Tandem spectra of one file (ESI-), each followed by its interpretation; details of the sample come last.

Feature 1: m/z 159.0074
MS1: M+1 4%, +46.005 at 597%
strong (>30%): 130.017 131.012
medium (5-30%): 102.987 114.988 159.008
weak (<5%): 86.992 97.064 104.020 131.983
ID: Likely formula C9H4O3 ([M-H]-, ion C9H3O3-). Confidence 0.84. Observed at 1146 s. Energy setting: 30.

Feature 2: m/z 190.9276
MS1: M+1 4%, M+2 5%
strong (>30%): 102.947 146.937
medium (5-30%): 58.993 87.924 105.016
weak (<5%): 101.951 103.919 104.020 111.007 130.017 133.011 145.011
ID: Reads as inorganic or metal-containing ion. Confidence 0.80. Observed at 1147 s. Energy setting: 30.

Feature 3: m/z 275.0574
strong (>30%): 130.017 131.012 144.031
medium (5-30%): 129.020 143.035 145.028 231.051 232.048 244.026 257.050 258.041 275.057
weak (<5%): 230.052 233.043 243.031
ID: Likely nickel adduct ion: NiC12H15N3O-. Confidence 0.51. Observed at 1147 s. Energy setting: 30.

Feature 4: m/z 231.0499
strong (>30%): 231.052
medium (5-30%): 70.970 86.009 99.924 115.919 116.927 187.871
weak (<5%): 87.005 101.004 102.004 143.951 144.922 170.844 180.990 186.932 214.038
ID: Reads as inorganic or metal-containing ion. Confidence 0.80. Observed at 1148 s. Energy setting: 30.

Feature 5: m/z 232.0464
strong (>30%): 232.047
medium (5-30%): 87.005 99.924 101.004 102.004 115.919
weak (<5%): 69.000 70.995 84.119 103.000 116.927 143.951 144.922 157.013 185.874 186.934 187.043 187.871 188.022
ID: Losses from the precursor: C2H5NO2 to 157.013. No formula scored well. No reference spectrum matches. Observed at 1149 s. Energy setting: 30.

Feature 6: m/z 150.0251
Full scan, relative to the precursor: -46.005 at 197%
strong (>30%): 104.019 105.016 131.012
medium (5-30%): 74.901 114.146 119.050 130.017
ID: Losses from the precursor: HF to 130.017, CH2O2 to 104.019. No formula scored well. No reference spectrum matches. Observed at 1150 s. Energy setting: 30.

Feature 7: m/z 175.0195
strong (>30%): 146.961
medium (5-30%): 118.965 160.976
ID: Reads as inorganic or metal-containing ion. Confidence 0.80. Observed at 1152 s. Energy setting: 30.

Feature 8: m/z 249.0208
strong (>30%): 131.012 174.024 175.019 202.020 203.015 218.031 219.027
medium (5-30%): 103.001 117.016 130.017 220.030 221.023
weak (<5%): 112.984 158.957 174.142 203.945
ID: Losses from the precursor: CH2O2 to 203.015, C2H2O3 to 175.019. No formula scored well. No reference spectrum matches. Observed at 1154 s. Energy setting: 30.

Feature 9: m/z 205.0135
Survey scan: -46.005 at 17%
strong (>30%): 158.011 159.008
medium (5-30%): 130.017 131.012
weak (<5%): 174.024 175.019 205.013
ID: Tentative composition C10H5O5-. Another ion of the same compound would help confirm this. Confidence 0.60. Observed at 1155 s. Energy setting: 30.

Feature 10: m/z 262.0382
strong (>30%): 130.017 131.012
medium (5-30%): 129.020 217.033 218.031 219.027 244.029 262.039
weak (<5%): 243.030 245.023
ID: Reads as metal adduct ion. Confidence 0.60. Observed at 1156 s. Energy setting: 30.

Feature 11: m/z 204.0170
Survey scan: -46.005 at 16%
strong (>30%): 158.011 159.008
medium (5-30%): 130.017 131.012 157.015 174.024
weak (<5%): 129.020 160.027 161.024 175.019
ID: Losses from the precursor: CH2O2 to 158.011, C2H2O3 to 130.017. No formula scored well. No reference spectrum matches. Observed at 1156 s. Energy setting: 30.

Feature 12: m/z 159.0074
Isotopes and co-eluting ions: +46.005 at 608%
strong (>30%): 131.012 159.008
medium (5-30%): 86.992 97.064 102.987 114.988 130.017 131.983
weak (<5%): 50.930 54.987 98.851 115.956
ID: Likely formula C9H4O3 ([M-H]-, ion C9H3O3-). Confidence 0.83. Observed at 1157 s. Energy setting: 30.

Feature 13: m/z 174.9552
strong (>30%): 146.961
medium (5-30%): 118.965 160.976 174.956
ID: Likely calcium adduct ion: CaC3H3O6-. Confidence 0.89. Observed at 1157 s. Energy setting: 30.

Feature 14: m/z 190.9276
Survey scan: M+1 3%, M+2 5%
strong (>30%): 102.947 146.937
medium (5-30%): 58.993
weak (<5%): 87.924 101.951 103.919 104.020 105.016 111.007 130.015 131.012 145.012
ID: Reads as inorganic or metal-containing ion. Confidence 0.80. Observed at 1158 s. Energy setting: 30.

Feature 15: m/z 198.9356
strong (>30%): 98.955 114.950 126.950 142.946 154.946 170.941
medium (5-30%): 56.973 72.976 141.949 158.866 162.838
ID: Reads as inorganic or metal-containing ion. Confidence 0.80. Observed at 1158 s. Energy setting: 30.

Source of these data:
Sample origin: Homo sapiens
Instrument: Agilent 6545 QTOF
Preparation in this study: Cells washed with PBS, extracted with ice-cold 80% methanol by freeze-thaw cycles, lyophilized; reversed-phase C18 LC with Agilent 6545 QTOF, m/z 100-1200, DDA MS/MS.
Run details: extract: 80% methanol; material: breast cancer cells; genotype: KDM2B knockdown (shKDM2B); strain: MDA-MB-231; chromatography: Reversed phase; Agilent InfityLab Poroshell 120 SB-C18 (100 x 2.1mm, 2.7um)
Data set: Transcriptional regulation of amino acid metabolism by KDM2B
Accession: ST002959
